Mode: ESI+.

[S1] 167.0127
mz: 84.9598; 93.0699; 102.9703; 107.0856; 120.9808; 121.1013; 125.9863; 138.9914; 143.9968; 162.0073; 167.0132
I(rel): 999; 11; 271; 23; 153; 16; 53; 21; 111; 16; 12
Likely inorganic or metal-containing ion. Eluted at 9.4 min.

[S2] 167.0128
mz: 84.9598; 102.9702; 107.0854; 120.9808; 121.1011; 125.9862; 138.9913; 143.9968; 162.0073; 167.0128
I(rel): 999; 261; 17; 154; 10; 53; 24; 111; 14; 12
Likely inorganic or metal-containing ion. Eluted at 9.2 min.

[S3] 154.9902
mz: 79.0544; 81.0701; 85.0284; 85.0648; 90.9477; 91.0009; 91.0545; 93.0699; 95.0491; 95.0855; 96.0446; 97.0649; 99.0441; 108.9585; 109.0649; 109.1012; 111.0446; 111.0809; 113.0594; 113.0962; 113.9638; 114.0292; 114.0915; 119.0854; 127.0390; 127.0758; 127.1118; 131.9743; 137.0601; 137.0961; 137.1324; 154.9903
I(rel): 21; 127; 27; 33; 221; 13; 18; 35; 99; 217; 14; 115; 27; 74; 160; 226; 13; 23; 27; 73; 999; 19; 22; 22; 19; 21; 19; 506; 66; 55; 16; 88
Probably not a sample metabolite as such: iron adduct ion, FeC4H7N2O+. Eluted at 9.3 min.

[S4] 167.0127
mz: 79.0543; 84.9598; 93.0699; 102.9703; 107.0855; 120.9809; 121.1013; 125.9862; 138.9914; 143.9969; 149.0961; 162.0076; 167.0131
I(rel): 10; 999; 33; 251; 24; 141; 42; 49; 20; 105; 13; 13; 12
Likely inorganic or metal-containing ion. Eluted at 9.5 min.

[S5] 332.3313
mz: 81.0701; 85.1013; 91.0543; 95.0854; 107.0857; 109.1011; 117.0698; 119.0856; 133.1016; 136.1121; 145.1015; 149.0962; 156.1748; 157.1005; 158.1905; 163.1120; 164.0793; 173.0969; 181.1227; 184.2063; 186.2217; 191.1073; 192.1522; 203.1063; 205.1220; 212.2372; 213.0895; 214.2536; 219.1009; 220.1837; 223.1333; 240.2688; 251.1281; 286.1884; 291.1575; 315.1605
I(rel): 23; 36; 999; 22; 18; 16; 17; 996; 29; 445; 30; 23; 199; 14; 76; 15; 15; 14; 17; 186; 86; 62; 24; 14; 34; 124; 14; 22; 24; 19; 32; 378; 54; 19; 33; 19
Tentative formulas, best first: C23H42N+ (81% of fragment height). Under C23H42N+: fragment formulas: 240.2688 C16H34N+, 212.2372 C14H30N+, 186.2217 C12H28N+, 184.2063 C12H26N+, 158.1905 C10H24N+, 156.1748 C10H22N+, 136.1121 C9H14N+, 119.0856 C9H11+, 91.0543 C7H7+. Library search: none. Eluted at 9.5 min.

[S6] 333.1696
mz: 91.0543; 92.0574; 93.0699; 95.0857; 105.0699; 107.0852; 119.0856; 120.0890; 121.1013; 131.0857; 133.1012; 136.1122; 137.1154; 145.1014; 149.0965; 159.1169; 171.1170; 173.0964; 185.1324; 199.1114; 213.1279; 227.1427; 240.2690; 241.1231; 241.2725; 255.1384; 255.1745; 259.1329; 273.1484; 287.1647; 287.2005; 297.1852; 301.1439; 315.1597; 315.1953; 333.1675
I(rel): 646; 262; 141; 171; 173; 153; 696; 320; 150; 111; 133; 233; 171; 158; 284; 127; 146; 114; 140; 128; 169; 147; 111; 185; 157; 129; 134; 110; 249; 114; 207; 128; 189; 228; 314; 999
Ion formula probably C19H25O5+. This spectrum alone may not be enough to confirm it. Eluted at 9.5 min.
Annotated peaks: m/z 333.1675 C19H25O5+ precursor; m/z 315.1597 C19H23O4+; m/z 301.1439 C18H21O4+; m/z 287.1647 C18H23O3+; m/z 273.1484 C17H21O3+; m/z 259.1329 C16H19O3+; m/z 255.1745 C18H23O+; m/z 255.1384 C17H19O2+; m/z 241.1231 C16H17O2+; m/z 227.1427 C16H19O+; m/z 213.1279 C15H17O+; m/z 199.1114 C14H15O+; m/z 185.1324 C14H17+; m/z 173.0964 C12H13O+; m/z 171.1170 C13H15+; m/z 159.1169 C12H15+; m/z 149.0965 C10H13O+; m/z 145.1014 C11H13+; m/z 133.1012 C10H13+; m/z 131.0857 C10H11+; m/z 121.1013 C9H13+; m/z 119.0856 C9H11+; m/z 107.0852 C8H11+; m/z 105.0699 C8H9+; m/z 95.0857 C7H11+; m/z 93.0699 C7H9+; m/z 91.0543 C7H7+

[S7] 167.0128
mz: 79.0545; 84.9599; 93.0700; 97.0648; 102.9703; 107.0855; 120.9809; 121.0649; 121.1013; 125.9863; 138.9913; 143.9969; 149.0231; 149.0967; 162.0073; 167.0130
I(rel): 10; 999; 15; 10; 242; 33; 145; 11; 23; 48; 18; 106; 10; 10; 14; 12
Likely inorganic or metal-containing ion. Eluted at 9.6 min.

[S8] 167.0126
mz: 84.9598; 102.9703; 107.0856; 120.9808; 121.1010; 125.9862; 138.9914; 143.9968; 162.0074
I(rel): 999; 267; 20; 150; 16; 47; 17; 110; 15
Likely inorganic or metal-containing ion. Eluted at 9.3 min.

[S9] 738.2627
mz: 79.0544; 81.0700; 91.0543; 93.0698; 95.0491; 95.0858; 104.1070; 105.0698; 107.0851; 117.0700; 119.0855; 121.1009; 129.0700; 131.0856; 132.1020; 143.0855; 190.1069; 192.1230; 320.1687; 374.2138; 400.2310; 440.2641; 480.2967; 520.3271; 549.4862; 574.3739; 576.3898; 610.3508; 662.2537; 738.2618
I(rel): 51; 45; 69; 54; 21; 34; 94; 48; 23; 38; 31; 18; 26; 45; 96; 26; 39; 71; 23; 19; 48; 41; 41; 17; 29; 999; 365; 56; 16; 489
By mass alone: 132.1020 C6H14NO2+, 104.1070 C5H14NO+, 93.0698 C7H9+, 91.0543 C7H7+, 79.0544 C6H7+. Formula: undetermined. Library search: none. Eluted at 9.4 min.

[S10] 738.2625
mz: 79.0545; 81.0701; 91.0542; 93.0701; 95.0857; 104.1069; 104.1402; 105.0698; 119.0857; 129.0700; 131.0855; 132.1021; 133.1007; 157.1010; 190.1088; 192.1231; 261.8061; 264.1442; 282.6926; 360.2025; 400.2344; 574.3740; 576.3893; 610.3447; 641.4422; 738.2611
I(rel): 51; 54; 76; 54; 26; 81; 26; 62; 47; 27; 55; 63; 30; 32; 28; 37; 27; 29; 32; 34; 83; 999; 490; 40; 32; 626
By mass alone: 132.1021 C6H14NO2+, 131.0855 C10H11+, 105.0698 C8H9+, 104.1069 C5H14NO+, 93.0701 C7H9+, 91.0542 C7H7+, 81.0701 C6H9+, 79.0545 C6H7+. Formula: undetermined. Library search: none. Eluted at 9.2 min.

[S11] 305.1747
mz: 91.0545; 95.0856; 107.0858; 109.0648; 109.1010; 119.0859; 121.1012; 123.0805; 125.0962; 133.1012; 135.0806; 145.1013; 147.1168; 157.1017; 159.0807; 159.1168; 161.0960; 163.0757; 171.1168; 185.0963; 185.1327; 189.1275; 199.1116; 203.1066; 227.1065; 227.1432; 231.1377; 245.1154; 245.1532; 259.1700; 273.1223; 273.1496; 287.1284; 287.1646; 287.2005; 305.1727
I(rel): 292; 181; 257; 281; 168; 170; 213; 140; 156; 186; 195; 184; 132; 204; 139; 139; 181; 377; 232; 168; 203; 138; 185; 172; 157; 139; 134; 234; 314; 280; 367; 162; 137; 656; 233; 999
Neutral losses: H2O to 287.1646, CH4O to 273.1496, CH2O2 to 259.1700, C2H4O2 to 245.1532. By mass alone: 171.1168 C13H15+, 159.1168 C12H15+, 157.1017 C12H13+, 147.1168 C11H15+, 145.1013 C11H13+, 135.0806 C9H11O+, 133.1012 C10H13+, 125.0962 C8H13O+, 123.0805 C8H11O+, 121.1012 C9H13+, 119.0859 C9H11+, 109.1010 C8H13+, 109.0648 C7H9O+, 107.0858 C8H11+, 95.0856 C7H11+, 91.0545 C7H7+. Commonly read as 91.0545 (benzyl or tropylium), though other structures fit. Formula: undetermined. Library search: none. Eluted at 9.2 min.

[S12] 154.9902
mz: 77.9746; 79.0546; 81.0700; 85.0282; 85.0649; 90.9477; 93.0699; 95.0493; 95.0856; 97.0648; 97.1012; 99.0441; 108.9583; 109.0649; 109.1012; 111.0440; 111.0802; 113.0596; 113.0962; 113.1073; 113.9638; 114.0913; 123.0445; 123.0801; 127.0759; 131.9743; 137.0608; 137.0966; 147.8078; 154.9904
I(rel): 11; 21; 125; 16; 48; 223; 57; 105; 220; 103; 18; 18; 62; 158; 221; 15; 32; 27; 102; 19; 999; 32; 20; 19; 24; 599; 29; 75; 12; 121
Probably not a sample metabolite as such: iron adduct ion, FeC4H7N2O+. Eluted at 9.4 min.

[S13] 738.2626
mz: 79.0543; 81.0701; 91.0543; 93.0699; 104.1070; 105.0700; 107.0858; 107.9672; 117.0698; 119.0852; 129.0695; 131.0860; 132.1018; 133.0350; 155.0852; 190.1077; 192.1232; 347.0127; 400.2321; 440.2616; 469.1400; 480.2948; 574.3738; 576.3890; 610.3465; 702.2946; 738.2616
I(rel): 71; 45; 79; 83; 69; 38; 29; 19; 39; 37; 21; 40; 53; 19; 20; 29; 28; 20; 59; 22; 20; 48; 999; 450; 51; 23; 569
By mass alone: 132.1018 C6H14NO2+, 104.1070 C5H14NO+, 93.0699 C7H9+, 91.0543 C7H7+, 79.0543 C6H7+. Formula: undetermined. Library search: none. Eluted at 9.3 min.

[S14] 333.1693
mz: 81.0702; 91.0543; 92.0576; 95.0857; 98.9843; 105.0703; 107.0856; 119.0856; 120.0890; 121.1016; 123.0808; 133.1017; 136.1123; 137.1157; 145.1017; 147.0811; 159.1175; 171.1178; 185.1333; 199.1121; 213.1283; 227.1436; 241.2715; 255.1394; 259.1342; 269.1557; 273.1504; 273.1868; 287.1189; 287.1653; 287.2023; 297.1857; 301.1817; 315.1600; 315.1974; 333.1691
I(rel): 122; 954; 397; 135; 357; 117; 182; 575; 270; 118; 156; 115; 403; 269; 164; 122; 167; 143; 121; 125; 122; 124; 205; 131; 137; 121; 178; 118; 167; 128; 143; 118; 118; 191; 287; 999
Composition C19H25O5+; not identified further. A better scan would help confirm this. Eluted at 9.3 min.
Annotated peaks: m/z 333.1691 C19H25O5+ precursor; m/z 315.1600 C19H23O4+; m/z 287.1653 C18H23O3+; m/z 227.1436 C16H19O+; m/z 213.1283 C15H17O+; m/z 199.1121 C14H15O+; m/z 185.1333 C14H17+; m/z 171.1178 C13H15+; m/z 159.1175 C12H15+; m/z 147.0811 C10H11O+; m/z 145.1017 C11H13+; m/z 133.1017 C10H13+; m/z 123.0808 C8H11O+; m/z 121.1016 C9H13+; m/z 119.0856 C9H11+; m/z 107.0856 C8H11+; m/z 105.0703 C8H9+; m/z 95.0857 C7H11+; m/z 91.0543 C7H7+; m/z 81.0702 C6H9+
Candidates for C19H24O5 [M+H]+, with the chance of each: 0.13 CCOc1ccc(C2C(C(C)=O)C(=O)CC(C)(O)C2C(C)=O)cc1; 0.87 not listed

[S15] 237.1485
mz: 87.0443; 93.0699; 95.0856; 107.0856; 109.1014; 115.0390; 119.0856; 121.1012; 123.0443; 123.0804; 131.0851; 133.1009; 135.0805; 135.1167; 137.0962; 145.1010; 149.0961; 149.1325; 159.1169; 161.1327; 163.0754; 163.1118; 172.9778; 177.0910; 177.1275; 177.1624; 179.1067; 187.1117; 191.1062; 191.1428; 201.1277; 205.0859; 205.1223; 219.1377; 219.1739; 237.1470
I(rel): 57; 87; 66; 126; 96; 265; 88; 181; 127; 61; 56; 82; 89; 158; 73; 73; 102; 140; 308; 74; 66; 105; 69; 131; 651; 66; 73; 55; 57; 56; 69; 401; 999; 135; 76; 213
C14H21O3+; most likely C14H20O3 as [M+H]+. No structure assigned. Eluted at 9.2 min.
Annotated peaks: m/z 237.1470 C14H21O3+ precursor; m/z 219.1377 C14H19O2+; m/z 205.1223 C13H17O2+; m/z 201.1277 C14H17O+; m/z 191.1428 C13H19O+; m/z 191.1062 C12H15O2+; m/z 187.1117 C13H15O+; m/z 179.1067 C11H15O2+; m/z 177.1275 C12H17O+; m/z 177.0910 C11H13O2+; m/z 163.1118 C11H15O+; m/z 163.0754 C10H11O2+; m/z 161.1327 C12H17+; m/z 159.1169 C12H15+; m/z 149.1325 C11H17+; m/z 149.0961 C10H13O+; m/z 145.1010 C11H13+; m/z 137.0962 C9H13O+; m/z 135.1167 C10H15+; m/z 135.0805 C9H11O+; m/z 133.1009 C10H13+; m/z 131.0851 C10H11+; m/z 123.0804 C8H11O+; m/z 123.0443 C7H7O2+; m/z 121.1012 C9H13+; m/z 119.0856 C9H11+; m/z 115.0390 C5H7O3+; m/z 109.1014 C8H13+; m/z 107.0856 C8H11+; m/z 95.0856 C7H11+; m/z 93.0699 C7H9+; m/z 87.0443 C4H7O2+

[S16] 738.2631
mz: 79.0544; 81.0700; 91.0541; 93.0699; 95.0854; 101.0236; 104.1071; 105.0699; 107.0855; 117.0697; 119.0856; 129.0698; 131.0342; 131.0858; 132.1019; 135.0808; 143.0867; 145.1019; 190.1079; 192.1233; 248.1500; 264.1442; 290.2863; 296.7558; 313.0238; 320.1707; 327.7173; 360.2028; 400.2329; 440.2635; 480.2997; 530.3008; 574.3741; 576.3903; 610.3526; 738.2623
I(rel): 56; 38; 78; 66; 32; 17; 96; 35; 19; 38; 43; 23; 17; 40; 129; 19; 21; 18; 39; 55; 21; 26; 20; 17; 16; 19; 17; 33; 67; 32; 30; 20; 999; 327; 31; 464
By mass alone: 132.1019 C6H14NO2+, 104.1071 C5H14NO+, 93.0699 C7H9+, 91.0541 C7H7+, 79.0544 C6H7+. Formula: undetermined. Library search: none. Eluted at 9.5 min.

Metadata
Source given for the study: environmental samples
Mass spectrometer: Q Exactive
Sample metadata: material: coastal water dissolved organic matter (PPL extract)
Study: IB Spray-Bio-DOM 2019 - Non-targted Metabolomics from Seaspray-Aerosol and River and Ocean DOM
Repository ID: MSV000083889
